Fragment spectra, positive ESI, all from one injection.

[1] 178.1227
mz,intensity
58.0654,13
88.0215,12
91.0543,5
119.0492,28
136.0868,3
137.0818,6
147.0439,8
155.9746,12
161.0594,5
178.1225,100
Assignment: The ion is C11H16NO+. RT = 9.1 min

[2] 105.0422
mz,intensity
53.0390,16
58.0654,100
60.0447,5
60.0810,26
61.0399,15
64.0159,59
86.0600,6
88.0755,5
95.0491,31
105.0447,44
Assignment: Fragments with one fitting formula: 53.0390 C4H5+. RT = 9.1 min

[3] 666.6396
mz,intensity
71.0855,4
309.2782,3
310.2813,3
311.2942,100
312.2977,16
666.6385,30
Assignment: Tentative composition C42H84NO4+. Confidence 0.64. RT = 9.1 min.
Peaks: m/z 311.2942 C20H39O2+; m/z 666.6385 C42H84NO4+ precursor
Ranked candidates for C42H84NO4 [M]+: 0.30 dimethylbis[2-(octadecanoyloxy)ethyl]azanium, CCCCCCCCCCCCCCCCCC(=O)OCC[N+](C)(C)CCOC(=O)CCCCCCCCCCCCCCCCC; 0.70 not listed

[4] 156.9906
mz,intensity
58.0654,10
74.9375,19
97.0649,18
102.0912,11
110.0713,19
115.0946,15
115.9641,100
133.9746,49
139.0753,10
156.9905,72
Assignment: Reads as inorganic or metal-containing ion. A better scan would help confirm this. Confidence 0.78. RT = 9.1 min

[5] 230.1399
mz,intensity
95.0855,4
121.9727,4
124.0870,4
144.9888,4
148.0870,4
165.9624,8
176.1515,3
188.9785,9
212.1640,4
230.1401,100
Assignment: The ion is C12H16N5+. A better scan would help confirm this. RT = 9.1 min

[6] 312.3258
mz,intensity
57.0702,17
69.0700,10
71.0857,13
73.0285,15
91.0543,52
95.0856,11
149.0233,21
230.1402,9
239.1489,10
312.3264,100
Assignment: The ion is C20H42NO+. RT = 9.1 min

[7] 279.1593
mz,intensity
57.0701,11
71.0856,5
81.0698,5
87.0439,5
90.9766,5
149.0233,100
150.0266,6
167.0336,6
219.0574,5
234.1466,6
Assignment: Tentatively Dibutyl phthalate, CCCCOC(=O)c1ccccc1C(=O)OCCCC or a related isomer (C16H22O4, [M+H]+). Confidence 0.64. RT = 9.1 min.
Peaks: m/z 57.0701 C4H9+; m/z 71.0856 C5H11+; m/z 81.0698 C6H9+ loss of C10H14O4; m/z 87.0439 C4H7O2+ loss of C12H16O2; m/z 149.0233 C8H5O3+ loss of C8H18O; m/z 167.0336 C8H7O4+ loss of C8H16
Ranked candidates for C16H22O4 [M+H]+: 0.64 Dibutyl phthalate, CCCCOC(=O)c1ccccc1C(=O)OCCCC; 0.08 Diisobutyl phthalate, CC(C)COC(=O)c1ccccc1C(=O)OCC(C)C; 0.28 not listed

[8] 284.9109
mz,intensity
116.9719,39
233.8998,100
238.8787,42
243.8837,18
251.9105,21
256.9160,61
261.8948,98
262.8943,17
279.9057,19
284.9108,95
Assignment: Reads as inorganic or metal-containing ion. Confidence 0.80. RT = 9.1 min

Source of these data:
Acquired on: Q Exactive
Run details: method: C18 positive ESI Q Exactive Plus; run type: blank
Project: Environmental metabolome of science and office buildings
